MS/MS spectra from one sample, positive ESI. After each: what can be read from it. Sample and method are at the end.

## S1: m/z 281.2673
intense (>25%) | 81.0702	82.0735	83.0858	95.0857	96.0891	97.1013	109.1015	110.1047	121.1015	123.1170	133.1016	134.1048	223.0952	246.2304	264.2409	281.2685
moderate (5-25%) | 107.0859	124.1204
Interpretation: The ion is C18H34NO+. What was isolated is the M+1 isotope of that ion. It comes off at 11.3 min.

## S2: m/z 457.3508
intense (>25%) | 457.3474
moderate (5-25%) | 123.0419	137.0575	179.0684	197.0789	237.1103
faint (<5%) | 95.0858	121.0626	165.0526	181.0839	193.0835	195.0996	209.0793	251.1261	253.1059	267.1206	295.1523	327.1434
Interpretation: By mass alone: 95.0858 C7H11+. Ranked ion formulas (unconfirmed): C24H50NaO6+, score 0.10. It comes off at 11.4 min.

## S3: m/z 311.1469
intense (>25%) | 123.0418 [C5H8NaO2+ (loss of C9H16O4)]	181.0839 [C8H14NaO3+ (loss of C6H10O3)]	237.1102 [C11H18NaO4+ (loss of C3H6O2)]	311.1469 [precursor]
moderate (5-25%) | 121.0627 [C6H10NaO+ (loss of C8H14O5)]	123.0806	125.0211 [C4H6NaO3+ (loss of C10H18O3)]	137.0575 [C6H10NaO2+ (loss of C8H14O4)]	175.0343	179.0682 [C8H12NaO3+ (loss of C6H12O3)]	193.0838 [C9H14NaO3+ (loss of C5H10O3)]	195.0997 [C9H16NaO3+ (loss of C5H8O3)]	223.0947 [C10H16NaO4+ (loss of C4H8O2)]	253.1055 [C11H18NaO5+ (loss of C3H6O)]	253.1421 [C12H22NaO4+ (loss of C2H2O2)]
faint (<5%) | 95.0468 [C4H8NaO+]	97.0649 [C6H9O+]	109.1013 [C8H13+]
Interpretation: Ion C14H24NaO6+, likely [M+Na]+ of C14H24O6; structure open. It comes off at 11.5 min.

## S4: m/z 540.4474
intense (>25%) | 89.0599	133.0861	327.2020 [C14H31O8+]
moderate (5-25%) | 177.1124
faint (<5%) | 239.1499 [C10H23O6+]
Interpretation: [M+NH4]+ of C28H58O8; a weak lead is CCCCCCCCCCCCCCOCCOCCOCCOCCOCCOCCOCCO or something close to it. Class: Organooxygen compounds. It comes off at 11.3 min.
Structure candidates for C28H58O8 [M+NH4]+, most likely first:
- 60% CCCCCCCCCCCCCCOCCOCCOCCOCCOCCOCCOCCO
- 40% not listed

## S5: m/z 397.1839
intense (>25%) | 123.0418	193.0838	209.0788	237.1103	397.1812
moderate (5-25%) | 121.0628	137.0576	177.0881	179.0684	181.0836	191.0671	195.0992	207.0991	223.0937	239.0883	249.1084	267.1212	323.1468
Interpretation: Not annotated. It comes off at 11.7 min.

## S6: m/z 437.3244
intense (>25%) | 437.3245 [precursor]
moderate (5-25%) | 123.0418 [C5H8NaO2+]	179.0683 [C8H12NaO3+]	193.0839 [C9H14NaO3+]	209.0788 [C9H14NaO4+]	237.1095 [C11H18NaO4+]	265.1051
faint (<5%) | 97.0650 [C6H9O+]	99.0443 [C5H7O2+]	137.0578 [C6H10NaO2+]	177.0891 [C9H14NaO2+]	195.0997 [C9H16NaO3+]	249.1103	251.1256 [C12H20NaO4+ (loss of C12H26O)]	277.1414	293.1367	307.1521	379.1732
Interpretation: Best ion formula, uncertain: C24H46NaO5+. This ion alone may not settle the call. It comes off at 11.6 min.

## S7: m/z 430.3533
intense (>25%) | 307.2636	311.2949 [C20H39O2+ (loss of C4H9NO3)]	403.3300
moderate (5-25%) | 81.0702 [C6H9+]	95.0856 [C7H11+]	109.1014 [C8H13+]	123.1169 [C9H15+]
faint (<5%) | 89.0601
Interpretation: The ion is C24H48NO5+. Class: Fatty Acyls. It comes off at 11.2 min.

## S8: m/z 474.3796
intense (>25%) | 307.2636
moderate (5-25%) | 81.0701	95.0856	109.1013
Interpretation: Ion C26H52NO6+, likely [M+NH4]+ of C26H48O6; structure open. Some main peaks are unassigned, so the spectrum may be mixed. It comes off at 11.2 min.

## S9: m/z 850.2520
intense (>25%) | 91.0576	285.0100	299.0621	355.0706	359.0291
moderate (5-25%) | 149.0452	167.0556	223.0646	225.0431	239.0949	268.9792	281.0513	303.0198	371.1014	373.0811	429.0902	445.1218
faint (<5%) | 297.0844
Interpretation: Reads as siloxane background ion. It comes off at 11.6 min.

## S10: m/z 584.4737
intense (>25%) | 89.0600 [C4H9O2+]	133.0863 [C6H13O3+]
moderate (5-25%) | 81.0703 [C6H9+]	83.0856 [C6H11+]	85.1015 [C6H13+]	95.0857 [C7H11+]	97.0651 [C6H9O+]	99.0442 [C5H7O2+]	107.0857 [C8H11+]	109.1014 [C8H13+]	111.0805 [C7H11O+]	113.0599 [C6H9O2+]	121.1013 [C9H13+]	123.0805	123.1169 [C9H15+]	137.0963 [C9H13O+]	177.1127 [C8H17O4+]	319.1374
Interpretation: Ion C30H66NO9+, likely [M+NH4]+ of C30H62O9; structure open. It comes off at 11.3 min.
Structure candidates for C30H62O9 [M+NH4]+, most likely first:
- 38% CCCCCCCCCCCCCCOCCOCCOCCOCCOCCOCCOCCOCCO
- 3% CCCCCCCCOCCOCCOCCOCCOCCOCCOCCOCCOCCCCCC
- 59% not listed

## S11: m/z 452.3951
intense (>25%) | 89.0599	133.0862	239.1494 [C10H23O6+]
moderate (5-25%) | 97.0651 [C6H9O+]	99.0442 [C5H7O2+]	111.0804 [C7H11O+]	151.0969 [C6H15O4+]	177.1125	195.1235 [C8H19O5+]
faint (<5%) | 85.1016 [C6H13+]	123.0806
Interpretation: Likely CCCCCCCCCCCCCCOCCOCCOCCOCCOCCO or a close isomer (C24H50O6, [M+NH4]+). Class: Organooxygen compounds. It comes off at 11.3 min.
Structure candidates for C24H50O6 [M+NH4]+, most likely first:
- 73% CCCCCCCCCCCCCCOCCOCCOCCOCCOCCO
- 27% not listed

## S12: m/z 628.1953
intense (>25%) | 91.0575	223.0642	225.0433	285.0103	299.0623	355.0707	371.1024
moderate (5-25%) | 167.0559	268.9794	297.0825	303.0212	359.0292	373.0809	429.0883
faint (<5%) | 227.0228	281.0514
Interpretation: Reads as siloxane background ion. It comes off at 11.5 min.

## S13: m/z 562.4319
intense (>25%) | 307.2637 [C20H35O2+]
moderate (5-25%) | 81.0702 [C6H9+]	89.0599	95.0857 [C7H11+]	109.1014 [C8H13+]	133.0863
Interpretation: [M+NH4]+ of C30H56O8; a weak lead is CCCCCC=CCC=CCCCCCCCC(=O)OCCOCCOCCOCCOCCOCCO or something close to it. Class: Fatty Acyls. It comes off at 11.2 min.
Structure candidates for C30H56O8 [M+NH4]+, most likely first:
- 65% CCCCCC=CCC=CCCCCCCCC(=O)OCCOCCOCCOCCOCCOCCO
- 35% not listed

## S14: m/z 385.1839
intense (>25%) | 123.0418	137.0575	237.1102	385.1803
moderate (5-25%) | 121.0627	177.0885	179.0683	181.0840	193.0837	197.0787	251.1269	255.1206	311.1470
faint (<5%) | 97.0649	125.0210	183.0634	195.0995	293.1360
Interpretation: By mass alone: 97.0649 C6H9O+. Ranked ion formulas (unconfirmed): C17H30NaO8+, score 0.23. It comes off at 11.7 min.

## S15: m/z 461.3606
intense (>25%) | 373.3448 [C24H46NaO+ (loss of C3H4O3)]	443.3502 [C27H48NaO3+ (loss of H2O)]	461.3618 [precursor]
moderate (5-25%) | 123.0418 [C5H8NaO2+]	399.3605 [C26H48NaO+ (loss of CH2O3)]
faint (<5%) | 111.0054 [C3H4NaO3+]	137.0577 [C6H10NaO2+]	197.0794 [C8H14NaO4+]	255.1208	403.3209
Interpretation: Best ion formula, uncertain: C27H50NaO4+. It comes off at 11.2 min.

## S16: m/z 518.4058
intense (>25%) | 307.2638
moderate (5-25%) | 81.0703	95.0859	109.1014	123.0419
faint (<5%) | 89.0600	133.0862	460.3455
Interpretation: Ion C28H56NO7+, likely [M+NH4]+ of C28H52O7; structure open. Some main peaks are unassigned, so the spectrum may be mixed. It comes off at 11.2 min.

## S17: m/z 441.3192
intense (>25%) | 123.0418 [C5H8NaO2+]	441.3195 [precursor]
moderate (5-25%) | 137.0576 [C6H10NaO2+]	179.0680	181.0838 [C8H14NaO3+]	193.0838	195.0993 [C9H16NaO3+]	197.0784 [C8H14NaO4+]	237.1100	251.1258	253.1050	311.1472
faint (<5%) | 177.0889	209.0784	235.1304	293.1358	367.1740	373.1624
Interpretation: Best ion formula, uncertain: C23H46NaO6+. It comes off at 11.2 min.

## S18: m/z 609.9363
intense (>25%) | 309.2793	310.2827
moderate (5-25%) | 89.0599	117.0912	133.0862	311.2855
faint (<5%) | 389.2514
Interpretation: By mass alone: 133.0862 C6H13O3+, 117.0912 C6H13O2+, 89.0599 C4H9O2+. It comes off at 11.5 min.

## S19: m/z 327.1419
intense (>25%) | 90.9768	121.0626 [C6H10NaO+]	123.0418 [C5H8NaO2+]	125.0210 [C4H6NaO3+]	137.0575 [C6H10NaO2+ (loss of C8H14O5)]	197.0787 [C8H14NaO4+ (loss of C6H10O3)]	253.1049 [C11H18NaO5+ (loss of C3H6O2)]	327.1413 [precursor]
moderate (5-25%) | 132.9874	139.0733 [C6H12NaO2+ (loss of C8H12O5)]	155.0681 [C6H12NaO3+ (loss of C8H12O4)]	179.0678 [C8H12NaO3+ (loss of C6H12O4)]	181.0836 [C8H14NaO3+ (loss of C6H10O4)]	191.0294	195.0997 [C9H16NaO3+ (loss of C5H8O4)]	211.0941 [C9H16NaO4+ (loss of C5H8O3)]	237.1099 [C11H18NaO4+ (loss of C3H6O3)]	269.1359 [C12H22NaO5+ (loss of C2H2O2)]
Interpretation: Ion C14H24NaO7+, likely [M+Na]+ of C14H24O7; structure open. It comes off at 11.6 min.

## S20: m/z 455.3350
intense (>25%) | 455.3346 [precursor]
moderate (5-25%) | 123.0418 [C5H8NaO2+]	137.0578 [C6H10NaO2+]	193.0841	195.0995 [C9H16NaO3+]	209.0789	237.1103	267.1204	295.1530	373.1645
faint (<5%) | 121.0626 [C6H10NaO+]	151.0733 [C7H12NaO2+]	179.1044 [C9H16NaO2+]	181.0845 [C8H14NaO3+]	223.0943	235.1307	251.0890	251.1251
Interpretation: Ion C24H48NaO6+, likely [M+Na]+ of C24H48O6; structure open. It comes off at 11.4 min.

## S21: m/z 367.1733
intense (>25%) | 123.0418 [C5H8NaO2+]	137.0575 [C6H10NaO2+]	179.0683 [C8H12NaO3+ (loss of C9H16O4)]	237.1102 [C11H18NaO4+ (loss of C6H10O3)]	367.1721 [precursor]
moderate (5-25%) | 121.0625 [C6H10NaO+]	123.0809	125.0210 [C4H6NaO3+]	177.0892 [C9H14NaO2+ (loss of C8H14O5)]	181.0837 [C8H14NaO3+ (loss of C9H14O4)]	193.0840 [C9H14NaO3+ (loss of C8H14O4)]	195.0994 [C9H16NaO3+ (loss of C8H12O4)]	209.0785 [C9H14NaO4+ (loss of C8H14O3)]	235.0943 [C11H16NaO4+ (loss of C6H12O3)]	249.1095 [C12H18NaO4+ (loss of C5H10O3)]	293.1360 [C14H22NaO5+ (loss of C3H6O2)]	309.1311 [C14H22NaO6+ (loss of C3H6O)]	309.1678 [C15H26NaO5+ (loss of C2H2O2)]
Interpretation: Ion C17H28NaO7+, likely [M+Na]+ of C17H28O7; structure open. It comes off at 11.6 min.

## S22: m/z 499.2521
intense (>25%) | 90.9768	123.0418 [C5H8NaO2+]	137.0577 [C6H10NaO2+]	158.9644	179.0682 [C8H12NaO3+]	181.0837 [C8H14NaO3+]	195.0995 [C9H16NaO3+]	226.9519	237.1102 [C11H18NaO4+]	499.2498 [precursor]
moderate (5-25%) | 193.0839 [C9H14NaO3+]	197.0786 [C8H14NaO4+]	235.1314 [C12H20NaO3+]	251.1259 [C12H20NaO4+]	295.1514 [C14H24NaO5+]	309.1675 [C15H26NaO5+ (loss of C8H14O5)]	311.1464 [C14H24NaO6+ (loss of C9H16O4)]	369.1885 [C17H30NaO7+ (loss of C6H10O3)]
Interpretation: Best ion formula, uncertain: C23H40NaO10+. It comes off at 11.7 min.

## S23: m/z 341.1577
intense (>25%) | 123.0418 [C5H8NaO2+]	209.0788 [C9H14NaO4+ (loss of C6H12O3)]	341.1573 [precursor]
moderate (5-25%) | 97.0648 [C6H9O+]	121.0627 [C6H10NaO+]	137.0576 [C6H10NaO2+]	179.0682 [C8H12NaO3+ (loss of C7H14O4)]	181.0836 [C8H14NaO3+ (loss of C7H12O4)]	183.0631 [C7H12NaO4+ (loss of C8H14O3)]	193.0840 [C9H14NaO3+ (loss of C6H12O4)]	197.0788 [C8H14NaO4+ (loss of C7H12O3)]	205.0449	211.0952 [C9H16NaO4+ (loss of C6H10O3)]	237.1102 [C11H18NaO4+ (loss of C4H8O3)]	253.1055 [C11H18NaO5+ (loss of C4H8O2)]	267.1208 [C12H20NaO5+ (loss of C3H6O2)]
faint (<5%) | 123.0805	253.1413 [C12H22NaO4+ (loss of C3H4O3)]
Interpretation: Ion C15H26NaO7+, likely [M+Na]+ of C15H26O7; structure open. It comes off at 11.7 min.

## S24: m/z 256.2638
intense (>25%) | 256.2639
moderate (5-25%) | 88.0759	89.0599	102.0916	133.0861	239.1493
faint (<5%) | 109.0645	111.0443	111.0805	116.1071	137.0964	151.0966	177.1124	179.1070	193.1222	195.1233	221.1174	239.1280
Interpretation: Best ion formula, uncertain: C16H34NO+. This spectrum alone may not be enough to confirm it. It comes off at 11.2 min.

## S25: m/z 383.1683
intense (>25%) | 121.0625 [C6H10NaO+]	123.0418 [C5H8NaO2+]	137.0576 [C6H10NaO2+]	179.0682 [C8H12NaO3+]	209.0792 [C9H14NaO4+ (loss of C8H14O4)]	237.1103 [C11H18NaO4+ (loss of C6H10O4)]	253.1052 [C11H18NaO5+ (loss of C6H10O3)]	295.1519 [C14H24NaO5+ (loss of C3H4O3)]	383.1664 [precursor]
moderate (5-25%) | 123.0807	125.0211 [C4H6NaO3+]	135.0783 [C7H12NaO+]	153.0527 [C6H10NaO3+]	181.0839 [C8H14NaO3+]	193.0838 [C9H14NaO3+ (loss of C8H14O5)]	195.0999 [C9H16NaO3+ (loss of C8H12O5)]	211.0948 [C9H16NaO4+ (loss of C8H12O4)]	223.0943 [C10H16NaO4+ (loss of C7H12O4)]
Interpretation: Ion C17H28NaO8+, likely [M+Na]+ of C17H28O8; structure open. It comes off at 11.4 min.

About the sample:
Source given for the study: environmental samples
MS platform: Q Exactive
Preparation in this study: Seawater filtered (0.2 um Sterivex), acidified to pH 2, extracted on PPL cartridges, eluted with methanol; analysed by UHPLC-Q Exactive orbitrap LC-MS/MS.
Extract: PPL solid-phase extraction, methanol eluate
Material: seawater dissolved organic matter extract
Setting: dark incubation experiment
Data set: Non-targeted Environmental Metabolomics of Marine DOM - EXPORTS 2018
